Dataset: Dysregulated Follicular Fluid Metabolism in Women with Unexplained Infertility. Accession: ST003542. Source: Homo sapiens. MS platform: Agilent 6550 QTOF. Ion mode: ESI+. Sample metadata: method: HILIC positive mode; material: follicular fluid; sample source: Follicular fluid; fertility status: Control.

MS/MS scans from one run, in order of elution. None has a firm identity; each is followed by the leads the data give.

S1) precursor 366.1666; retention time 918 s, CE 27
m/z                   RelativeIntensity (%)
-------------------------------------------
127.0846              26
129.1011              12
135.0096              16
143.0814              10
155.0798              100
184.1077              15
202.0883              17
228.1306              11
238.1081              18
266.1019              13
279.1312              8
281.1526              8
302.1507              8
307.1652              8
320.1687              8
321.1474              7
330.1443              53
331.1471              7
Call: Neutral losses: 2 H2O to 330.1443. Fragments with one fitting formula: 155.0798 C7H11N2O2+, 129.1011 C6H13N2O+. Candidate ion formulas, none certain: C14H28N3O6S+ 0.10. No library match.

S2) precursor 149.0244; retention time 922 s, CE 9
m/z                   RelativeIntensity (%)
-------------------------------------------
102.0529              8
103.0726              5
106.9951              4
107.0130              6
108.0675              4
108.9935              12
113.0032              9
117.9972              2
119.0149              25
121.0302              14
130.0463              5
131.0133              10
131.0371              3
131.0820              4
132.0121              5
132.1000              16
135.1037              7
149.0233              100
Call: Neutral losses: H2O to 131.0133, CO to 121.0302, 2 H2O to 113.0032, C2H2O to 107.0130. Formula: undetermined. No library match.

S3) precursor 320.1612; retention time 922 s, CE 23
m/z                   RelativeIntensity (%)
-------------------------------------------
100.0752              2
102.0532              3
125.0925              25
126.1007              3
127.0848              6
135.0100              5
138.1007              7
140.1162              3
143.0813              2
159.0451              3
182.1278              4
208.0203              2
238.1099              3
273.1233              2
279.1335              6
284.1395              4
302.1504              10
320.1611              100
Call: Neutral losses: H2O to 302.1504, 2 H2O to 284.1395. Fragments with one fitting formula: 140.1162 C7H14N3+, 138.1007 C7H12N3+, 127.0848 C6H11N2O+, 126.1007 C6H12N3+. Formula: undetermined. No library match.

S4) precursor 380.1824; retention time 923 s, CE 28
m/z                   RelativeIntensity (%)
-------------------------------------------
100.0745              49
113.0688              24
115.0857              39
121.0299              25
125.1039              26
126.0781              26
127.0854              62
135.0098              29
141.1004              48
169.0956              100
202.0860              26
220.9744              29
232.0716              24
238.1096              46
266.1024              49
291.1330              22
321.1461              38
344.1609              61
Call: Neutral losses: 2 H2O to 344.1609. Fragments with one fitting formula: 169.0956 C8H13N2O2+, 141.1004 C7H13N2O+, 127.0854 C6H11N2O+, 115.0857 C5H11N2O+, 100.0745 C5H10NO+. Formula: undetermined. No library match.

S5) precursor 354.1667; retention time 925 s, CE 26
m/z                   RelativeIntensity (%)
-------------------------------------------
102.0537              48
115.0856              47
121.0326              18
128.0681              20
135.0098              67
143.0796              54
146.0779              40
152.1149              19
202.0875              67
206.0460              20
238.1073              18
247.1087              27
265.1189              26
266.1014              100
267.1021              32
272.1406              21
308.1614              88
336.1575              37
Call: Neutral losses: CH2O2 to 308.1614. Fragments with one fitting formula: 143.0796 C6H11N2O2+, 115.0856 C5H11N2O+, 102.0537 C4H8NO2+. Formula: undetermined. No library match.

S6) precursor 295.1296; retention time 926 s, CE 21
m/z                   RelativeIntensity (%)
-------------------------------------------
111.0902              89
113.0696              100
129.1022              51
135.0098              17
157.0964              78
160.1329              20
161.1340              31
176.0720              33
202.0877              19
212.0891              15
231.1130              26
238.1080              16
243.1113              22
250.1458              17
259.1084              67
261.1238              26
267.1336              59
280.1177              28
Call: Neutral losses: CO to 267.1336, 2 H2O to 259.1084, CH2O2 + H2O to 231.1130. Fragments with one fitting formula: 113.0696 C5H9N2O+, 111.0902 C6H11N2+. Formula: undetermined. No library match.

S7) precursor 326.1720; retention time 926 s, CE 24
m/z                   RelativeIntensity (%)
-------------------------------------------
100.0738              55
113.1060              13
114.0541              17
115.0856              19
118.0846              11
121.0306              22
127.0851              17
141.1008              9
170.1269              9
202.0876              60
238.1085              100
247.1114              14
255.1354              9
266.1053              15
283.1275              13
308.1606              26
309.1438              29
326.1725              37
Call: Neutral losses: NH3 to 309.1438, H2O to 308.1606. Fragments with one fitting formula: 170.1269 C8H16N3O+, 141.1008 C7H13N2O+, 127.0851 C6H11N2O+, 118.0846 C5H12NO2+, 115.0856 C5H11N2O+, 114.0541 C5H8NO2+, 113.1060 C6H13N2+. Formula: undetermined. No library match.

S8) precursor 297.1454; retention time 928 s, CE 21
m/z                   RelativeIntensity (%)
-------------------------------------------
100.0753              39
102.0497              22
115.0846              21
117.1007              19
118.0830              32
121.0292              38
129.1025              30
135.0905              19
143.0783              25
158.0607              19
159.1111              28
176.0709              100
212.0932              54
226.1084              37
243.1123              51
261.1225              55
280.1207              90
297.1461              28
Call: Neutral losses: 2 H2O to 261.1225, 3 H2O to 243.1123. Fragments with one fitting formula: 159.1111 C7H15N2O2+, 135.0905 C8H11N2+, 117.1007 C5H13N2O+. Formula: undetermined. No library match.

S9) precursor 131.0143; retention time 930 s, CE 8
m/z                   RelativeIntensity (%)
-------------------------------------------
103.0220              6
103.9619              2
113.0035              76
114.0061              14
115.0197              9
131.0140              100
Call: Best ion formula, uncertain: C5H7O2S+.
Peak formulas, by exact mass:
  m/z 113.0035 C5H5OS+ (loss of H2O)
  m/z 131.0140 C5H7O2S+ precursor

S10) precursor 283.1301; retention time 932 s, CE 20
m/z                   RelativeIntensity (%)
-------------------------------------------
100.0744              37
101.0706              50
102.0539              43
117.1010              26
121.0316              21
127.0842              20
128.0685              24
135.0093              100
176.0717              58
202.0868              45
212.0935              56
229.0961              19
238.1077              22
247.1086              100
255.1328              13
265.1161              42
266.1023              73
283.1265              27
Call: Ion C10H23N2O5S+, likely [M+H]+ of C10H22N2O5S; structure open.
Peak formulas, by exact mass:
  m/z 100.0744 C5H10NO+ (loss of C5H13NO4S)
  m/z 101.0706 C4H9N2O+ (loss of C6H14O4S)
  m/z 102.0539 C4H8NO2+ (loss of C6H15NO3S)
  m/z 117.1010 C5H13N2O+ (loss of C5H10O4S)
  m/z 127.0842 C6H11N2O+ (loss of C4H12O4S)
  m/z 128.0685 C6H10NO2+ (loss of C4H13NO3S)
  m/z 135.0093 C4H7O3S+ (loss of C6H16N2O2)
  m/z 176.0717 C7H14NO2S+ (loss of C3H9NO3)
  m/z 202.0868 C9H16NO2S+ (loss of CH7NO3)
  m/z 212.0935 C7H18NO4S+ (loss of C3H5NO)
  m/z 238.1077 C9H20NO4S+ (loss of CH3NO)
  m/z 247.1086 C10H19N2O3S+ (loss of 2 H2O)
  m/z 266.1023 C10H20NO5S+ (loss of NH3)
  m/z 283.1265 C10H23N2O5S+ precursor

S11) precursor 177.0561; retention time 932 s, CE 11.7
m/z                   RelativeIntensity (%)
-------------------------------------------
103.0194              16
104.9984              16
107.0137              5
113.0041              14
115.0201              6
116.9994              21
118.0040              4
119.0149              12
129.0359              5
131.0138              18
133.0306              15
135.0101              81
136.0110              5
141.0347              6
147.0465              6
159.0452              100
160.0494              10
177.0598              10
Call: Reads as aluminium adduct ion (AlC5H12NO4+).

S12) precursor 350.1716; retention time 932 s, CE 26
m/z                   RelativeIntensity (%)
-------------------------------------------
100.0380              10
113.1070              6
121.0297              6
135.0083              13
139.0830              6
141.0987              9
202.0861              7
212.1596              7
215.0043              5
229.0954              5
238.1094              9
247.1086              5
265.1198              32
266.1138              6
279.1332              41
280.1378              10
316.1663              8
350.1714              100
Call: Fragments with one fitting formula: 100.0380 C4H6NO2+. Formula: undetermined. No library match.

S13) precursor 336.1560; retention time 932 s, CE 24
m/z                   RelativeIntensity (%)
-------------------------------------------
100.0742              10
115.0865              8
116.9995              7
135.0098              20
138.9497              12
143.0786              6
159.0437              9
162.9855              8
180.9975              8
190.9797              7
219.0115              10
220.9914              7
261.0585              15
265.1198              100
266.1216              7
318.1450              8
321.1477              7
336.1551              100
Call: Fragments with one fitting formula: 100.0742 C5H10NO+. Candidate ion formulas, none certain: C21H22NO3+ 0.38. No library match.

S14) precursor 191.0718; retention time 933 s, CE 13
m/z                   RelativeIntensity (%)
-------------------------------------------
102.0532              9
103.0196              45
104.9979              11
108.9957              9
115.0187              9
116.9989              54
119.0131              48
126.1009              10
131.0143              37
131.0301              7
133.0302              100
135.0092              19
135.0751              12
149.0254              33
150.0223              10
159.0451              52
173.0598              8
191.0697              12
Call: Neutral losses: CH4O to 159.0451, C3H6 to 149.0254, C4H8 to 135.0092. Fragments with one fitting formula: 126.1009 C6H12N3+. Formula: undetermined. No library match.

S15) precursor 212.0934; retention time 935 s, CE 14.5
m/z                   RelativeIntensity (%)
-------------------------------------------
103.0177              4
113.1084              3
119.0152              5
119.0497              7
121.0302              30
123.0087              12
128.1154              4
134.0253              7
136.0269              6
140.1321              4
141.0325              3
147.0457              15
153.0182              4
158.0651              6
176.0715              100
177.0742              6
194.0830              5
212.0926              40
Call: Neutral losses: 2 H2O to 176.0715, C3H9NO2 to 121.0302. Candidate ion formulas, none certain: C7H18NO4S+ 0.90. The first would be C7H17NO4S as [M+H]+. Assuming C7H18NO4S+: fragments: 194.0830 C7H16NO3S+, 176.0715 C7H14NO2S+, 147.0457 C6H11O2S+, 134.0253 C4H8NO2S+, 123.0087 C3H7O3S+, 121.0302 C4H9O2S+, 119.0152 C4H7O2S+. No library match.

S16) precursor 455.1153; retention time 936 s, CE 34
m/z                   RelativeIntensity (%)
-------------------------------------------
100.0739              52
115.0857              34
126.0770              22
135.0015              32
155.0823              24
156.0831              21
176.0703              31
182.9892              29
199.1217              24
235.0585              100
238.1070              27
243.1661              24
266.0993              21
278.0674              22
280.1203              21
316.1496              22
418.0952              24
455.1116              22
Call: Fragments with one fitting formula: 115.0857 C5H11N2O+. Formula: undetermined. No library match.

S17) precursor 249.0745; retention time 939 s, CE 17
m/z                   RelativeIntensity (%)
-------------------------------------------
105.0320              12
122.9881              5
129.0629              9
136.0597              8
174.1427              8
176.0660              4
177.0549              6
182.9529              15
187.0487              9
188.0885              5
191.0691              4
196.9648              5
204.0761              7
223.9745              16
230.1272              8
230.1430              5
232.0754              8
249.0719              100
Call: Fragments with one fitting formula: 105.0320 C7H5O+. Commonly read as 105.0320 (benzoyl), though other structures fit. Formula: undetermined. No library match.

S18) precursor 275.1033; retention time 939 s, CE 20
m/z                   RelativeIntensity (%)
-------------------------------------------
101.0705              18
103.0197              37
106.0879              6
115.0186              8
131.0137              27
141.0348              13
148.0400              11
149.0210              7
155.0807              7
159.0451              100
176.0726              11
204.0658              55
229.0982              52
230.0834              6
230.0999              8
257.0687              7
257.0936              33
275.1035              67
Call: Neutral losses: CH2O2 to 229.0982. Formula: undetermined. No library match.

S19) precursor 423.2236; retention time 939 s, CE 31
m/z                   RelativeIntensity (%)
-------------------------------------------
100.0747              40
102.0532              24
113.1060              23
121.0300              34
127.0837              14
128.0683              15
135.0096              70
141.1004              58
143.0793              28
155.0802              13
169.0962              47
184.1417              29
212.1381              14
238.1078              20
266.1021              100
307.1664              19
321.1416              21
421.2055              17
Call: Fragments with one fitting formula: 155.0802 C7H11N2O2+, 141.1004 C7H13N2O+, 113.1060 C6H13N2+, 100.0747 C5H10NO+. Formula: undetermined. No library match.

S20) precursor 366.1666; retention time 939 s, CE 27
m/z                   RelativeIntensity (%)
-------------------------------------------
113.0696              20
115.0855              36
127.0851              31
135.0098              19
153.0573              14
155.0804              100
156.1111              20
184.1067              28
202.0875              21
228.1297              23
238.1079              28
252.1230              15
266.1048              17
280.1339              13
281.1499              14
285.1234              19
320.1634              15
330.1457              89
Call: Neutral losses: 2 H2O to 330.1457. Fragments with one fitting formula: 156.1111 C7H14N3O+, 127.0851 C6H11N2O+, 115.0855 C5H11N2O+, 113.0696 C5H9N2O+. Formula: undetermined. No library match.

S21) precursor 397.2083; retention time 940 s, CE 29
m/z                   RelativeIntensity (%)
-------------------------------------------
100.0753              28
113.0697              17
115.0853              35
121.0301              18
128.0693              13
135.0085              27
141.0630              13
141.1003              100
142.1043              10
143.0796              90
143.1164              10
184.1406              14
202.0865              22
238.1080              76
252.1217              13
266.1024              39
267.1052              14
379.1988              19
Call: Fragments with one fitting formula: 143.1164 C7H15N2O+, 143.0796 C6H11N2O2+, 141.1003 C7H13N2O+, 128.0693 C6H10NO2+, 115.0853 C5H11N2O+, 113.0697 C5H9N2O+. Formula: undetermined. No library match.

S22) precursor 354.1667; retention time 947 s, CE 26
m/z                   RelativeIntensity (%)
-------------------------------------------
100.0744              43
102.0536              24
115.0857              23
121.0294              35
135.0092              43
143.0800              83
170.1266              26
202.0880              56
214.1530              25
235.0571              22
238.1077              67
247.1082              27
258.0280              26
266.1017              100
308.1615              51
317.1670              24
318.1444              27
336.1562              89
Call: Neutral losses: 2 H2O to 318.1444, CH2O2 to 308.1615. Fragments with one fitting formula: 170.1266 C8H16N3O+, 143.0800 C6H11N2O2+, 115.0857 C5H11N2O+, 102.0536 C4H8NO2+, 100.0744 C5H10NO+. Formula: undetermined. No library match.

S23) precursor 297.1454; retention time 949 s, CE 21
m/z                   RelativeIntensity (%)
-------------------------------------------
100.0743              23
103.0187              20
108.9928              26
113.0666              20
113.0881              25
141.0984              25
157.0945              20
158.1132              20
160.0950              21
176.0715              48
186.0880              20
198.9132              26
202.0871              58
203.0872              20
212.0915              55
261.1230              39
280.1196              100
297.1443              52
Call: Neutral losses: 2 H2O to 261.1230. Fragments with one fitting formula: 160.0950 C7H14NO3+, 100.0743 C5H10NO+. Formula: undetermined. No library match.

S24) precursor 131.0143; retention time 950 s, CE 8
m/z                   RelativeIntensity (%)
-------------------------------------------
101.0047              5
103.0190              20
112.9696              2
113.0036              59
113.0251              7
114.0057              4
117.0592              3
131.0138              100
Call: Neutral losses: H2O to 113.0036, CO to 103.0190. Formula: undetermined. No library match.

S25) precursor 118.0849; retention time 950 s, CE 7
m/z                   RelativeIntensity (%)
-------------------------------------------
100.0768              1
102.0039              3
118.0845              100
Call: Composition C5H12NO2+; not identified further. This scan alone may not settle the call.
